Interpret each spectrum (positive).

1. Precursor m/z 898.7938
    549.566:0.090 (C37H73O2+)
    551.561:0.158 (C40H71+)
    552.576:0.054 (C36H74NO2+)
    575.615:0.089 (C40H79O+)
    577.582:0.206 (C42H73+)
    599.556:0.288
    601.550:0.168 (C36H73O6+)
    603.552:0.060
    625.577:0.224 (C39H77O5+)
    627.646:0.077 (C44H83O+)
    653.617:0.041 (C41H81O5+)
    863.958:0.078
    881.793:1.000
    898.784:0.142
What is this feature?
Ion formula probably C57H104NO6+. tR 4430 s.

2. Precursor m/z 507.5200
    95.087:0.340 (C7H11+)
    97.102:0.397 (C7H13+)
    103.076:0.063 (C5H11O2+)
    107.086:0.037 (C8H11+)
    109.102:0.255 (C8H13+)
    111.082:0.044 (C7H11O+)
    111.118:0.288 (C8H15+)
    121.102:0.089 (C9H13+)
    123.025:0.061
    123.118:0.196 (C9H15+)
    125.097:0.065 (C8H13O+)
    125.134:0.080 (C9H17+)
    135.118:0.100 (C10H15+)
    137.134:0.097 (C10H17+)
    139.113:0.077 (C9H15O+)
    149.134:0.095 (C11H17+)
    153.129:0.077 (C10H17O+)
    163.150:0.059 (C12H19+)
    167.145:0.078 (C11H19O+)
    177.166:0.060 (C13H21+)
    181.161:0.055 (C12H21O+)
    191.182:0.041 (C14H23+)
    219.213:0.052 (C16H27+)
    243.020:0.082
    271.050:0.062
    433.445:0.045 (C30H57O+)
    453.471:0.652 (C30H61O2+)
    507.520:1.000 (C34H67O2+ precursor)
Annotation?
Ion formula probably C34H67O2+. tR 4432 s.

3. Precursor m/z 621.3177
    215.097:0.044 (C7H21O3P2+)
    241.167:0.076
    271.227:0.134 (C16H31O3+)
    279.102:0.050
    335.159:0.188
    433.163:0.095 (C19H31O7P2+)
    453.163:0.053 (C22H31O6P2+)
    509.212:0.407
    565.293:1.000 (C30H47O6P2+)
    621.318:0.299 (C33H51O7P2+ precursor)
Which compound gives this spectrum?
C33H51O7P2+; most likely C33H50O7P2 as [M+H]+. No structure assigned. This scan alone may not settle the call. tR 4449 s.
Structure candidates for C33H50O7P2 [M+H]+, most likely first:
- CC(C)(C)c1ccc(OP2OCC3(CO2)COP(=O)(Oc2ccc(C(C)(C)C)cc2C(C)(C)C)OC3)c(C(C)(C)C)c1: 29%
- CC(C)(C)c1ccc(OP2(=O)OCC3(CO2)COP(=O)(c2ccc(C(C)(C)C)cc2C(C)(C)C)OC3)c(C(C)(C)C)c1 (in silico): 3%
- none of these: 68%

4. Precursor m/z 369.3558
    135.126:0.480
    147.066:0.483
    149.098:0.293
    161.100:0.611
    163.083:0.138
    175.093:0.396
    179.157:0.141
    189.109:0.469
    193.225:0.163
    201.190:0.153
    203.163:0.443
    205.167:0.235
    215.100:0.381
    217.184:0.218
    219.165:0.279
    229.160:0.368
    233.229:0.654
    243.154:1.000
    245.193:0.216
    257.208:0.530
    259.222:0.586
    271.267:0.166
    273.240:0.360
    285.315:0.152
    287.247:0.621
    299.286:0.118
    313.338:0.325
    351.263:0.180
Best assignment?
Ion formula C27H45+; adduct and structure open. This scan alone may not settle the call. Much of the strong signal is not assigned to this ion. tR 4467 s.

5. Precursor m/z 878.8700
    95.087:0.245 (C7H11+)
    96.090:0.061
    97.102:0.122 (C7H13+)
    109.103:0.164 (C8H13+)
    111.119:0.066 (C8H15+)
    121.103:0.075 (C9H13+)
    123.118:0.069 (C9H15+)
    135.119:0.099 (C10H15+)
    149.133:0.053 (C11H17+)
    239.240:0.073 (C16H31O+)
    247.243:0.053 (C18H31+)
    265.256:0.166 (C18H33O+)
    266.259:0.114
    576.512:0.085
    577.525:0.444
    578.529:0.692
    579.533:1.000
    581.556:0.046 (C37H73O4+)
    603.534:0.055
    604.545:0.363
    605.550:0.591
    614.902:0.046
Identity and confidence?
Ion formula probably C56H112NO5+. This scan alone may not settle the call. tR 4483 s.

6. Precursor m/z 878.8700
    395.460:0.076
    423.447:0.135
    437.502:0.051
    451.462:0.104
    465.423:0.098
    493.448:0.165
    507.501:0.049
    521.567:0.082 (C36H73O+)
    549.615:0.055
    551.586:0.042 (C37H75O2+)
    576.631:0.082
    577.544:0.555
    578.552:0.694 (C37H72NO3+)
    579.540:1.000 (C37H71O4+)
    580.539:0.082 (C36H70NO4+)
    581.561:0.052 (C37H73O4+)
    603.587:0.078
    604.550:0.272
    605.572:0.634
    606.668:0.090 (C41H84NO+)
    607.571:0.072 (C39H75O4+)
    860.645:0.040
    861.793:0.381
Identity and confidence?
Ion formula probably C56H112NO5+. This scan alone may not settle the call. tR 4485 s.

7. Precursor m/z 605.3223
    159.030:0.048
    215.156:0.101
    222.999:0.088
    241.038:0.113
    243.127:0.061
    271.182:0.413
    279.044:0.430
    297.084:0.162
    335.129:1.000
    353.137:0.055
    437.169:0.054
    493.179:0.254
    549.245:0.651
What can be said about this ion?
Ion formula C33H51O6P2+; adduct and structure open. This scan alone may not settle the call. tR 4491 s.

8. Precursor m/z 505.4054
    95.087:0.658 (C7H11+)
    97.103:0.691 (C7H13+)
    108.045:1.000 (C6H6NO+)
    109.102:0.355 (C8H13+)
    123.119:0.495 (C9H15+)
    125.134:0.241 (C9H17+)
    137.134:0.358 (C10H17+)
    195.036:0.234
    221.227:0.203 (C16H29+)
    245.997:0.217
    344.377:0.215
    409.331:0.193 (C25H45O4+)
    409.363:0.182 (C28H45N2+)
    474.362:0.245 (C29H48NO4+)
    477.291:0.202
    478.240:0.359
Which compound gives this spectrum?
Ion formula probably C30H53N2O4+. This scan alone may not settle the call. tR 4491 s.

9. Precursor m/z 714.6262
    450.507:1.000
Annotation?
Ranked ion formulas (unconfirmed): C42H84NO7+, score 0.23. tR 4495 s.

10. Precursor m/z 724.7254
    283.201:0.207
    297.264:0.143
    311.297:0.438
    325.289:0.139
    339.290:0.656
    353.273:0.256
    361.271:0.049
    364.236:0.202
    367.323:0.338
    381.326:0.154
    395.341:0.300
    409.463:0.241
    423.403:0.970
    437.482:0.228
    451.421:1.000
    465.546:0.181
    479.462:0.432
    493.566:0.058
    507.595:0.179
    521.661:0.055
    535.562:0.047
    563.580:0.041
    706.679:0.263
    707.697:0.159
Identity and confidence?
Ion formula probably C46H94NO4+. tR 4499 s.

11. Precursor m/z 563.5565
    95.087:0.588 (C7H11+)
    97.102:1.000 (C7H13+)
    107.086:0.108 (C8H11+)
    109.102:0.569 (C8H13+)
    111.118:0.665 (C8H15+)
    121.103:0.212 (C9H13+)
    123.118:0.407 (C9H15+)
    125.134:0.142 (C9H17+)
    135.119:0.165 (C10H15+)
    137.134:0.124 (C10H17+)
    139.113:0.105 (C9H15O+)
    149.134:0.134 (C11H17+)
    151.149:0.096 (C11H19+)
    153.129:0.102 (C10H17O+)
    163.149:0.106 (C12H19+)
    177.164:0.111 (C13H21+)
    209.120:0.263
    219.214:0.117 (C16H27+)
    237.115:0.380
    243.952:0.072
    255.118:0.072
    282.281:0.338 (C18H36NO+)
    299.312:0.141 (C18H39N2O+)
    307.733:0.072
    308.299:0.265 (C20H38NO+)
    323.286:0.074
    325.323:0.087 (C20H41N2O+)
    509.537:0.403 (C34H69O2+)
Identity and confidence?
C36H71N2O2+; most likely C36H70N2O2 as [M+H]+. No structure assigned. tR 4500 s.

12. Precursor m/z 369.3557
    95.087:0.052 (C7H11+)
    97.102:0.022 (C7H13+)
    109.102:0.065 (C8H13+)
    111.118:0.022 (C8H15+)
    121.103:0.028 (C9H13+)
    123.118:0.040 (C9H15+)
    133.103:0.025 (C10H13+)
    135.118:0.107 (C10H15+)
    147.119:0.127 (C11H15+)
    149.134:0.055 (C11H17+)
    161.134:0.132 (C12H17+)
    163.150:0.030 (C12H19+)
    175.150:0.053 (C13H19+)
    189.166:0.040 (C14H21+)
    201.166:0.024 (C15H21+)
    203.182:0.040 (C15H23+)
    205.197:0.021 (C15H25+)
    215.182:0.046 (C16H23+)
    219.213:0.020 (C16H27+)
    229.198:0.027 (C17H25+)
    233.229:0.037 (C17H29+)
    243.213:0.053 (C18H27+)
    247.245:0.025 (C18H31+)
    257.229:0.039 (C19H29+)
    259.245:0.059 (C19H31+)
    273.261:0.031 (C20H33+)
    287.277:0.036 (C21H35+)
    369.356:1.000 (C27H45+ precursor)
Identity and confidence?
[M+H-H2O]+ of C27H46O; best candidate, uncertain: Cholesterol, CC(C)CCCC(C)C1CCC2C3CC=C4CC(O)CCC4(C)C3CCC12C. tR 4524 s.
Structure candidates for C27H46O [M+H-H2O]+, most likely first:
- Cholesterol, CC(C)CCCC(C)C1CCC2C3CC=C4CC(O)CCC4(C)C3CCC12C: 50%
- none of these: 50%

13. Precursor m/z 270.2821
    123.142:0.047
    158.154:1.000 (C9H20NO+)
    216.229:0.098
    228.045:0.052
    229.163:0.054
    252.190:0.459
    253.240:0.171
Which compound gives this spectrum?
Ion formula probably C17H36NO+. This scan alone may not settle the call. tR 4536 s.

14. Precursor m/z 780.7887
    311.323:0.511
    325.394:0.103
    339.386:0.175
    353.418:0.085 (C25H53+)
    367.452:0.251
    395.374:0.251 (C29H47+)
    409.427:0.062
    423.436:0.448
    437.502:0.056
    451.503:0.374
    465.542:0.188 (C33H69+)
    493.547:0.132
    507.574:1.000
    509.598:0.124
    521.553:0.134
    523.581:0.103 (C36H75O+)
    535.646:0.116
    537.590:0.049
    563.705:0.063
    639.511:0.040
    762.866:0.129
    763.785:0.169
Best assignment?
Ion formula probably C50H102NO4+. This scan alone may not settle the call. tR 4553 s.

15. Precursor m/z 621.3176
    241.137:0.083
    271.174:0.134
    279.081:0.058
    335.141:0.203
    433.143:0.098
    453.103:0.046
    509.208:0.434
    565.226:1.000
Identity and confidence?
Ion formula C33H51O7P2+; adduct and structure open. This scan alone may not settle the call. Much of the strong signal is not assigned to this ion. tR 4577 s.

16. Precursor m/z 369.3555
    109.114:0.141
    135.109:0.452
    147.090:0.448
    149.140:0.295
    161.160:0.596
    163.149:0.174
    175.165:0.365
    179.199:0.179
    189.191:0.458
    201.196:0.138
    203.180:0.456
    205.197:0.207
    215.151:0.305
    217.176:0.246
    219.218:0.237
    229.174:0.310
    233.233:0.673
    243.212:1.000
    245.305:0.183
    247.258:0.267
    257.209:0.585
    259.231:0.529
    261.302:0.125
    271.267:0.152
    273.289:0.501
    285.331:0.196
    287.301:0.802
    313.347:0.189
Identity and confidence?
Ion formula C27H45+; adduct and structure open. This scan alone may not settle the call. Much of the strong signal is not assigned to this ion. tR 4593 s.

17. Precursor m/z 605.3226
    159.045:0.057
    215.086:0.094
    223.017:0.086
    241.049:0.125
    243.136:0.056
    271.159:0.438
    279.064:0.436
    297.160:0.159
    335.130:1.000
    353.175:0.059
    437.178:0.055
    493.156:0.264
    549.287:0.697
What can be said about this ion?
Ion formula C33H51O6P2+; adduct and structure open. This scan alone may not settle the call. tR 4619 s.

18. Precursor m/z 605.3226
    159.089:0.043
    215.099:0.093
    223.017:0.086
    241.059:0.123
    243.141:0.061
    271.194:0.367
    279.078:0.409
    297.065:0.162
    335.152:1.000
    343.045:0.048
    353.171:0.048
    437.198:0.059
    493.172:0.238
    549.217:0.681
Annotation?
Ion formula C33H51O6P2+; adduct and structure open. This scan alone may not settle the call. tR 4620 s.

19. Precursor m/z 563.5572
    95.086:0.737 (C7H11+)
    95.988:0.172
    97.102:0.800 (C7H13+)
    107.859:0.189
    109.102:0.871 (C8H13+)
    121.103:0.372 (C9H13+)
    123.119:0.530 (C9H15+)
    135.119:0.262 (C10H15+)
    151.809:0.217
    163.149:0.248 (C12H19+)
    186.790:0.188
    201.096:0.209
    209.118:0.990
    233.964:0.242
    237.115:1.000
    281.298:0.274 (C18H37N2+)
    282.280:0.780 (C18H36NO+)
    299.308:0.299 (C18H39N2O+)
    308.298:0.789 (C20H38NO+)
    325.326:0.382 (C20H41N2O+)
    450.930:0.245
    509.535:0.678 (C34H69O2+)
What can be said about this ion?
Ion formula probably C36H71N2O2+. tR 4622 s.

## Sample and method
Species: Mus musculus
Mass spectrometer: LTQ Orbitrap Velos
Preparation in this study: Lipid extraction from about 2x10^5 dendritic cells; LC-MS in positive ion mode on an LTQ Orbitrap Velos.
Time: 12 h
Treatment: West Nile virus wild type (WNV-NY)
Material: dendritic cells
Method: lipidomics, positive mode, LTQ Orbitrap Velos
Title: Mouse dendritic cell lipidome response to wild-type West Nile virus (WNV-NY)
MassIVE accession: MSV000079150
